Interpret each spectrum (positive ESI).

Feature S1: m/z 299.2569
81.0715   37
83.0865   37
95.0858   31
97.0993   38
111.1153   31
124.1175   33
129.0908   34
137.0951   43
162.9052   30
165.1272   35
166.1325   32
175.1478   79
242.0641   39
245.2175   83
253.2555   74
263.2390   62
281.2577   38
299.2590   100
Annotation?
Ion formula C18H35O3+; adduct and structure open. Retention 358 s.

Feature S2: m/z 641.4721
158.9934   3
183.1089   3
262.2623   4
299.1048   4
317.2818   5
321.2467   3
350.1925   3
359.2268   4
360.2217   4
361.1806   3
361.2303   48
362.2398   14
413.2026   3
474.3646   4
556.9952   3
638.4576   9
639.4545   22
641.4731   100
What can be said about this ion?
Best ion formula, uncertain: C40H65O6+. A better scan would help confirm this. Retention 359 s.

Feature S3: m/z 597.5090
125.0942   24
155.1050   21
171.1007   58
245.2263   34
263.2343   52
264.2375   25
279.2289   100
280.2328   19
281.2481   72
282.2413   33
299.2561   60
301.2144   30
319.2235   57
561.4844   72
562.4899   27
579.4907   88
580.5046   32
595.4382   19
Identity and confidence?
Best ion formula, uncertain: C36H69O6+. A better scan would help confirm this. Estimated probability 0.76. Retention 361 s.

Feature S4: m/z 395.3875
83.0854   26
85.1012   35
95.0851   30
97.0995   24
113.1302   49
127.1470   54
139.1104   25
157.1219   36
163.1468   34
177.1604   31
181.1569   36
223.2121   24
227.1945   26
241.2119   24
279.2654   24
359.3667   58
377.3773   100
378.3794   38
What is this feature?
Best ion formula, uncertain: C26H51O2+. Estimated probability 0.79. Retention 362 s.

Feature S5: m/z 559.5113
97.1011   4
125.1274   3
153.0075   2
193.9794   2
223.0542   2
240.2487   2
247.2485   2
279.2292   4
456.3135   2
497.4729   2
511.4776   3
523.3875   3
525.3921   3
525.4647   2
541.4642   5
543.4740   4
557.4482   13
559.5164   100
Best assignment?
Ion formula C34H68N2NaO2+; adduct and structure open. This ion alone may not settle the call. Retention 362 s.

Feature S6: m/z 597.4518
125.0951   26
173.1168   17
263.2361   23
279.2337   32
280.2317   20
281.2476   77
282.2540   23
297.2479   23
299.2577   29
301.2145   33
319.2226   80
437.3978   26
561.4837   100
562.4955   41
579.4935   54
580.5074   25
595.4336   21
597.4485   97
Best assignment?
Best ion formula, uncertain: C38H61O5+. A better scan would help confirm this. Retention 362 s.

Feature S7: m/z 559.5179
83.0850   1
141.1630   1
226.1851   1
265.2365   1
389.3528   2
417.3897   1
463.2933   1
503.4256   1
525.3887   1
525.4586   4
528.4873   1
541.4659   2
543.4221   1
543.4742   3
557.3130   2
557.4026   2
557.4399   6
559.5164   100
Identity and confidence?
Ion formula C34H68N2NaO2+; adduct and structure open. This ion alone may not settle the call. Retention 363 s.

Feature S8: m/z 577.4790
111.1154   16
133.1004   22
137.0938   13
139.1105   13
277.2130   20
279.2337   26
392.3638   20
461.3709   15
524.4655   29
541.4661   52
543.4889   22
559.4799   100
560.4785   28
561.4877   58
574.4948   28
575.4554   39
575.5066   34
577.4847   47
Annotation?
Main product ions: 277.2130 C18H29O2+, 133.1004 C10H13+, 111.1154 C8H15+. Best ion formula, uncertain: C36H65O5+. Retention 363 s.

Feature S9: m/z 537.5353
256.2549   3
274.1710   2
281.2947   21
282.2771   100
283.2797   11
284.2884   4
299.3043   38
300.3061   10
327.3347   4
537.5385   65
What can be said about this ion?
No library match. Tentative formulas, best first: C34H69N2O2+, score 0.53. The first would be C34H68N2O2 as [M+H]+. Retention 364 s.

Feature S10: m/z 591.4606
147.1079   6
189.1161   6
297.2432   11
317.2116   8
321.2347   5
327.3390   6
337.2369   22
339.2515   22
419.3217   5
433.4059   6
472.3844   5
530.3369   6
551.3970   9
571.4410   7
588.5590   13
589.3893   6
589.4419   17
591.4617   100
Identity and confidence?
Best ion formula, uncertain: C36H63O6+. Retention 372 s.

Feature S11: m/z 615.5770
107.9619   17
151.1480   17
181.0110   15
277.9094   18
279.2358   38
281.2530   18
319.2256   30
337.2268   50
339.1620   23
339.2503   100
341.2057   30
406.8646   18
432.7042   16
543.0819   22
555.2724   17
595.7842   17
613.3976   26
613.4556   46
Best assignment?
Best ion formula, uncertain: C38H76N2NaO2+. This ion alone may not settle the call. Some main peaks are unassigned, so the spectrum may be mixed. Retention 374 s.

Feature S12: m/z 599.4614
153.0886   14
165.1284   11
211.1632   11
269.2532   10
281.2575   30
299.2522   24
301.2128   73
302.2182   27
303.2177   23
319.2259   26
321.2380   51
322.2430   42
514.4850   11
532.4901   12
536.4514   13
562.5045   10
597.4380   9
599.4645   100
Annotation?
Best ion formula, uncertain: C38H63O5+. A better scan would help confirm this. Retention 377 s.

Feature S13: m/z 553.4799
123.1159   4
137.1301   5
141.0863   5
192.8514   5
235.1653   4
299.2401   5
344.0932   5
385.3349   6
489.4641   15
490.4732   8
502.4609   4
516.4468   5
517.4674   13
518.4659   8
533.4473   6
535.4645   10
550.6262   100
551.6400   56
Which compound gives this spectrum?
Best ion formula, uncertain: C34H65O5+. Some main peaks are unassigned, so the spectrum may be mixed. Retention 377 s.

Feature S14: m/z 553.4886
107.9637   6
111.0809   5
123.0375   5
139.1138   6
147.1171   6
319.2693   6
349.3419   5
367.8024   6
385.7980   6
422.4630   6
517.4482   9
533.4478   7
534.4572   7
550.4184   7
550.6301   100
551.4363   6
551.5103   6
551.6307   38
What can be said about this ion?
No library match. No confident formula. Small ions: 147.1171 C11H15+, 111.0809 C7H11O+. Retention 378 s.

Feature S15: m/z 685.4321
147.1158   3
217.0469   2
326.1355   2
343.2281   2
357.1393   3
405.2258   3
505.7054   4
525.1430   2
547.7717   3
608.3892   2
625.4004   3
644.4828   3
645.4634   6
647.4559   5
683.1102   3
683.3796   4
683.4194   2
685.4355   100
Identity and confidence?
Ion formula C42H63NaO4P+; adduct and structure open. This ion alone may not settle the call. Retention 378 s.

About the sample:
Species: Homo sapiens
MS platform: maXis
Study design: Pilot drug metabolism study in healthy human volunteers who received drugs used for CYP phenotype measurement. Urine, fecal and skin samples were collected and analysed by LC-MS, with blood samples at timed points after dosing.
Project: DrugMetabolism
Tags: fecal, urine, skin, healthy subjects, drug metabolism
